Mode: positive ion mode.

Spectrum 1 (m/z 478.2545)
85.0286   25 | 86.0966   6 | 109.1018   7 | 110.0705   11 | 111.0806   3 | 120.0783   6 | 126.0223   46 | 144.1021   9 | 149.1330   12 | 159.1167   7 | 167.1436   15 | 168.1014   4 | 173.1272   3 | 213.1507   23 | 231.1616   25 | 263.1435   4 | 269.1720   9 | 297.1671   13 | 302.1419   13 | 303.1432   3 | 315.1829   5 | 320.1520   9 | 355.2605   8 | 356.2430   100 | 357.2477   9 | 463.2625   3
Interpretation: Low-mass fragments fit 167.1436 C11H19O+, 159.1167 C12H15+, 149.1330 C11H17+, 144.1021 C7H14NO2+, 86.0966 C5H12N+, 85.0286 C4H5O2+. No formula scored well. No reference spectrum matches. RT 3.8 min.

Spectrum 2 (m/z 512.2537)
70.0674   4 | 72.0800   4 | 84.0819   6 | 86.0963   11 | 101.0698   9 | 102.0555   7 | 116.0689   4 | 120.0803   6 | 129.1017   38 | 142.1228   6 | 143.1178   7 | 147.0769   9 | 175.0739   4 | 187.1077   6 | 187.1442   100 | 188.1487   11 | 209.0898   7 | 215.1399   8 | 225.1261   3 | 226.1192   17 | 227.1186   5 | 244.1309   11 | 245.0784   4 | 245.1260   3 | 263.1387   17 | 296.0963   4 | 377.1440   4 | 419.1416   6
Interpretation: Low-mass fragments fit 147.0769 C5H11N2O3+, 143.1178 C7H15N2O+, 142.1228 C8H16NO+, 120.0803 C8H10N+, 102.0555 C4H8NO2+, 86.0963 C5H12N+. No formula scored well. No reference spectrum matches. RT 3.1 min.

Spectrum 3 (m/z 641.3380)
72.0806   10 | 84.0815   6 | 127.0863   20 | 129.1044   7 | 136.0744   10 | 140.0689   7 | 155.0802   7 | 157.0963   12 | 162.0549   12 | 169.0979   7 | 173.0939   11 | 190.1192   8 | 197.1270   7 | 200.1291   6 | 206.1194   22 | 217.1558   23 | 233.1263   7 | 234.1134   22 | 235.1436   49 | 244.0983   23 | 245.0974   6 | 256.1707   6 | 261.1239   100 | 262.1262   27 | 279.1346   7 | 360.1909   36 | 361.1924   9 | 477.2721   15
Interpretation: Low-mass fragments fit 127.0863 C6H11N2O+, 72.0806 C4H10N+. No formula scored well. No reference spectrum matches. RT 3.0 min.

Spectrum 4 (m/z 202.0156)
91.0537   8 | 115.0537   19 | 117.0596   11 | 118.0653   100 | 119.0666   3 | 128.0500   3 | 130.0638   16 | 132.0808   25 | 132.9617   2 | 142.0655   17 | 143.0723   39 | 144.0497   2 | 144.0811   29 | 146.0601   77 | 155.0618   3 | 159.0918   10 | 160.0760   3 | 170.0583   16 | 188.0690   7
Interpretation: No formula scored well. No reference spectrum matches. RT 1.5 min.

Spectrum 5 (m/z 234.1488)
86.0967   7 C5H12N+ | 105.0703   6 C8H9+ | 108.0449   4 C6H6NO+ | 133.0338   5 | 144.0805   6 C10H10N+ (C4H10O2 lost) | 145.0886   43 C10H11N+• | 146.0571   8 | 157.0872   9 | 159.1088   4 | 163.0967   4 | 172.0742   33 | 173.0849   36 | 174.0874   5 | 175.1002   5 | 186.0919   23 C12H12NO+ (C2H8O lost) | 188.1059   11 | 189.0788   7 | 201.1152   100 C13H15NO+• | 202.1178   11 | 216.1437   12
Interpretation: Tentative composition C14H20NO2+. The call may need more than this one scan. Confidence 0.60. RT 3.7 min.

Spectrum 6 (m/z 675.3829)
129.1024   9 C6H13N2O+ | 136.0617   26 C5H6N5+ | 141.1001   7 | 143.0818   16 C6H11N2O2+ | 147.1146   11 | 150.0782   37 C6H8N5+ | 169.0975   29 C8H13N2O2+ | 186.0878   17 C7H12N3O3+ | 214.1189   11 C9H16N3O3+ | 234.1227   24 C10H14N6O+• | 235.1308   7 C10H15N6O+ | 246.1801   26 | 262.1232   19 C18H16NO+ | 268.1672   19 C15H24O4+• | 285.1601   8 C17H21N2O2+ | 317.2189   12 | 359.1772   14 | 362.0867   16 C17H16NO8+ | 399.1972   7 | 413.1818   8 C21H25N4O5+ | 414.2740   80 | 415.2759   26 | 430.2012   11 | 456.7291   14 | 457.2350   9 C25H33N2O6+ | 534.2902   7 | 658.3622   11 | 675.3823   100 C32H51N8O8+ (precursor)
Interpretation: Likely formula C32H50N8O8 ([M+H]+, ion C32H51N8O8+). Confidence 0.88. RT 2.9 min.
Possible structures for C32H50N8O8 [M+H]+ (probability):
- CC(NC(=O)C1CCCN1C(=O)C(Cc1ccccc1)NC(=O)C(N)CC(N)=O)C(=O)NC(C(=O)NC(CCCCN)C(=O)O)C(C)C (in silico), p=22%
- not listed, p=78%

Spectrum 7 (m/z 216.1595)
70.0666   5 | 84.9598   12 | 133.9250   5 | 152.1414   4 | 168.0796   5 | 170.1535   100 C10H20NO+ (CH2O2 lost) | 171.1584   14 | 216.1589   8 C11H22NO3+ (precursor)
Interpretation: Tentative composition C11H22NO3+. The call may need more than this one scan. Confidence 0.83. RT 2.1 min.

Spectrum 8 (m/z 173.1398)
70.0664   3 | 72.0444   7 C3H6NO+ | 72.0807   41 C4H10N+ | 84.0463   2 | 84.0819   2 | 84.9601   2 | 97.0775   8 | 98.0613   2 | 110.9750   6 | 113.1073   18 C6H13N2+ (CH4N2O lost) | 114.0916   100 C6H12NO+ (CH5N3 lost) | 115.0944   9 | 128.9836   3 | 156.1118   9 | 156.9832   2 | 157.1152   3 | 173.1395   7 C7H17N4O+ (precursor)
Interpretation: Likely Acetylagmatine, CC(=O)NCCCCNC(=N)N (C7H16N4O, [M+H]+). A better scan would help confirm this. Confidence 0.76. RT 0.4 min.
Possible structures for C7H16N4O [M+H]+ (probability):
- Acetylagmatine, CC(=O)NCCCCNC(=N)N, p=76%
- not listed, p=24%

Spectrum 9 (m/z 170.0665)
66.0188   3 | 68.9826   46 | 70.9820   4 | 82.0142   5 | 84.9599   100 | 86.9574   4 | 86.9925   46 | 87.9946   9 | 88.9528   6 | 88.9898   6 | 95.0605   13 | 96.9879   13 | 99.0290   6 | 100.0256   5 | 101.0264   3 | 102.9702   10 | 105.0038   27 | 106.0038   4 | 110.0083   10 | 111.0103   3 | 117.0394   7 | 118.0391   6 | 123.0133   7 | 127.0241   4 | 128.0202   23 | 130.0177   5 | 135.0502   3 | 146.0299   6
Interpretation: Neutral losses: C3H6 to 128.0202. No formula scored well. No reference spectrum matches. RT 0.2 min.

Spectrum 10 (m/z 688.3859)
86.0970   19 C5H12N+ | 120.0811   31 C8H10N+ | 131.1168   20 | 132.1040   12 | 147.0919   14 C9H11N2+ | 162.0533   11 | 175.0878   35 | 219.1333   20 C9H19N2O4+ | 222.0775   22 C12H8N5+ | 225.1230   20 C11H17N2O3+ | 242.1495   64 C11H20N3O3+ | 253.1346   10 | 258.1068   12 | 264.1042   13 | 283.1461   34 | 292.0952   21 | 309.1239   100 C18H17N2O3+ | 310.1294   14 | 316.1494   11 | 323.1587   10 | 371.1949   20 | 396.1600   20 | 440.2185   12 | 441.2123   11 C22H33O9+ | 447.2374   12 C25H35O7+ | 539.2809   29 C24H39N6O8+ | 540.2830   11 | 557.2698   11 C26H41N2O11+
Interpretation: Tentative composition C30H54N7O11+. Confidence 0.53. RT 3.3 min.

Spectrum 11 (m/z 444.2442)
72.0791   15 | 116.0686   6 | 129.1032   100 C6H13N2O+ | 130.1068   10 | 132.0659   22 C5H10NO3+ | 136.0764   9 C8H10NO+ | 140.1024   6 | 157.0983   88 | 158.0996   7 | 173.0911   6 | 183.1514   10 | 203.0462   5 | 214.1195   77 C9H16N3O3+ | 215.1236   10 | 267.1806   13 C12H27O6+ | 285.1183   6 | 285.1908   24
Interpretation: Tentative composition C19H34N5O7+. A better scan would help confirm this. Confidence 0.61. RT 2.5 min.
Possible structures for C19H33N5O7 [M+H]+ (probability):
- CC(C)C(N)C(=O)NCC(=O)NC(C(=O)N1CC(O)CC1C(=O)NCC(=O)O)C(C)C, p=10%
- not listed, p=90%

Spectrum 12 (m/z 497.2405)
70.0659   19 C4H8N+ | 86.0963   8 C5H12N+ | 110.0704   20 C5H8N3+ | 113.0757   6 | 116.0708   14 C5H10NO2+ | 136.0759   56 C8H10NO+ | 140.0820   6 C6H10N3O+ | 143.0817   5 C6H11N2O2+ | 145.0322   7 | 148.0036   7 | 166.0805   8 | 171.0730   5 | 173.1298   8 | 181.0225   30 | 182.0271   6 | 207.1079   9 C6H15N4O4+ | 226.0746   8 | 233.1289   10 C13H17N2O2+ | 236.1252   13 | 262.0985   14 | 263.1382   100 C14H19N2O3+ | 264.1417   13 | 297.1201   5 C12H17N4O5+ | 362.1296   5 | 388.1629   6 | 422.2234   7 | 435.2475   6 | 495.2699   6
Interpretation: Tentative composition C26H33N4O6+. Confidence 0.56. RT 3.5 min.

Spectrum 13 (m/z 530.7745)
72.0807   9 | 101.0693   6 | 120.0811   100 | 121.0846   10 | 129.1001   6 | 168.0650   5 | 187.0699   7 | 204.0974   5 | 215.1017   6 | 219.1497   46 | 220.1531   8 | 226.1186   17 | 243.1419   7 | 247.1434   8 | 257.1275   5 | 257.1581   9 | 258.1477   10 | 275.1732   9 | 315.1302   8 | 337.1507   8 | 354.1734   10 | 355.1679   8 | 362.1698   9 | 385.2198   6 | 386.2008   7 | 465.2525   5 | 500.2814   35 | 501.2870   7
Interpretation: Low-mass fragments fit 120.0811 C8H10N+, 72.0807 C4H10N+. No formula scored well. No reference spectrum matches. RT 2.6 min.

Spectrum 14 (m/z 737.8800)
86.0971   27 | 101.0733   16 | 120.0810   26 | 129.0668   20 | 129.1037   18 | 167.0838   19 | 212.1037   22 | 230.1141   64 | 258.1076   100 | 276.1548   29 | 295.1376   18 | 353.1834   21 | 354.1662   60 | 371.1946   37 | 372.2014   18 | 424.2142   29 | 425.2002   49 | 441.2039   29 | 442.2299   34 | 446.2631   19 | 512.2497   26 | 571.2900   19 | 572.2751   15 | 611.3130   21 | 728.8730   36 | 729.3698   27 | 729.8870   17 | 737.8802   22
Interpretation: Low-mass fragments fit 120.0810 C8H10N+. No formula scored well. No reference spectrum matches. RT 3.4 min.

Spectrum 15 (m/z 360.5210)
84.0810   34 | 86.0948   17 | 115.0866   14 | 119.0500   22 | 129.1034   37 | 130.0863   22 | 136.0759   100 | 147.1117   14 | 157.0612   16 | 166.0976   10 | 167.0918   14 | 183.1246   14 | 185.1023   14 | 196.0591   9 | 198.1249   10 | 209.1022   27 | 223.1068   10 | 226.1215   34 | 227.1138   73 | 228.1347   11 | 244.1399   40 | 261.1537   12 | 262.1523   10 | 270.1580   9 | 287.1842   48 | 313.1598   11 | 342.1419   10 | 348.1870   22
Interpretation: Low-mass fragments fit 157.0612 C6H9N2O3+, 136.0759 C8H10NO+, 130.0863 C6H12NO2+, 115.0866 C5H11N2O+, 84.0810 C5H10N+. No formula scored well. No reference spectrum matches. RT 2.5 min.

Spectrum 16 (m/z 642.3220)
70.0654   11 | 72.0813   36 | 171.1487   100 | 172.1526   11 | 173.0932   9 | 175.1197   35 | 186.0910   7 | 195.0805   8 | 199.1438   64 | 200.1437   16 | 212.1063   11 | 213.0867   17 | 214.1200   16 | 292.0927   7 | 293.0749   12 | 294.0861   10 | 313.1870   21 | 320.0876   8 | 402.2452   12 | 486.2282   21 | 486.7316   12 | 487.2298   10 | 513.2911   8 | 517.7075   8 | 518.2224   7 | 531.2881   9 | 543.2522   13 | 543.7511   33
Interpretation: Low-mass fragments fit 72.0813 C4H10N+, 70.0654 C4H8N+. No formula scored well. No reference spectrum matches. RT 2.8 min.

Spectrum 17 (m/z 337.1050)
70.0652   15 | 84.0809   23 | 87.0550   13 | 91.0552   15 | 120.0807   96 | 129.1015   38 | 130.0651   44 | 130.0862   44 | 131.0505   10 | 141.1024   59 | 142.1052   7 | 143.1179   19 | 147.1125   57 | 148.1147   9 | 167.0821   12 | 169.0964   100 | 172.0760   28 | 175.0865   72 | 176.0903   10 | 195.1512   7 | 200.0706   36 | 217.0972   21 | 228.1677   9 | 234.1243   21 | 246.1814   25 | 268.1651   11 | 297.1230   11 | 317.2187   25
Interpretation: Low-mass fragments fit 167.0821 C8H11N2O2+, 147.1125 C6H15N2O2+, 143.1179 C7H15N2O+, 141.1024 C7H13N2O+, 130.0862 C6H12NO2+, 130.0651 C9H8N+, 120.0807 C8H10N+, 87.0550 C3H7N2O+, 84.0809 C5H10N+, 70.0652 C4H8N+. No formula scored well. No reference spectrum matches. RT 2.9 min.

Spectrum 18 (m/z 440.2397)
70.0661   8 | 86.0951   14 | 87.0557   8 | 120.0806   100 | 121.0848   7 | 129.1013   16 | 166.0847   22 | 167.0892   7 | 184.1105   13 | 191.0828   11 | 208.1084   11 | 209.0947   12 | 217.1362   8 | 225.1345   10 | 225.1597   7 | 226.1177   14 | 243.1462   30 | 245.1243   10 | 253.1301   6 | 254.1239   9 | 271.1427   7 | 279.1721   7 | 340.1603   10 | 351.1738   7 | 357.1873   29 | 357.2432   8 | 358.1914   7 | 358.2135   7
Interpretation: Low-mass fragments fit 120.0806 C8H10N+, 87.0557 C3H7N2O+. No formula scored well. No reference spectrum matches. RT 3.9 min.

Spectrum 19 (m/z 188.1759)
68.9818   4 | 70.9808   2 | 72.0434   4 | 72.0811   47 C4H10N+ | 74.0246   3 | 84.0808   57 C5H10N+ | 84.9599   75 | 85.0845   6 | 88.9481   3 | 100.0291   2 | 100.0759   100 C5H10NO+ (C4H12N2 lost) | 101.0787   3 | 102.9702   6 | 105.0042   5 | 112.1110   18 | 114.0918   17 C6H12NO+ (C3H10N2 lost) | 130.0867   6 | 144.1380   6 C8H18NO+ (CH4N2 lost) | 145.0164   3 | 163.9876   3 | 166.0045   3 | 171.1497   15 C9H19N2O+ (NH3 lost) | 172.1544   3 | 181.9978   3 | 184.0114   2 | 186.0079   2 | 188.1768   3 C9H22N3O+ (precursor)
Interpretation: [M+H]+ of C9H21N3O; a weak lead is N1-Acetylspermidine, CC(=O)NCCCNCCCCN or something close to it. Confidence 0.67. RT 0.2 min.
Possible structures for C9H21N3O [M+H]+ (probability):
- N1-Acetylspermidine, CC(=O)NCCCNCCCCN, p=23%
- N8-Acetylspermidine, CC(=O)NCCCCNCCCN, p=3%
- not listed, p=74%

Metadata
Source: Acinonyx jubatus
Acquired on: maXis
Preparation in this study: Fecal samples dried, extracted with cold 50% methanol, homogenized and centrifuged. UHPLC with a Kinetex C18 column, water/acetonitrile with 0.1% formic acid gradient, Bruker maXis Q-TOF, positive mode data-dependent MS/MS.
Run details: material: feces; treatment: beef-only diet; extract: 50% methanol; method: C18 UHPLC, maXis Q-TOF, positive mode
Study: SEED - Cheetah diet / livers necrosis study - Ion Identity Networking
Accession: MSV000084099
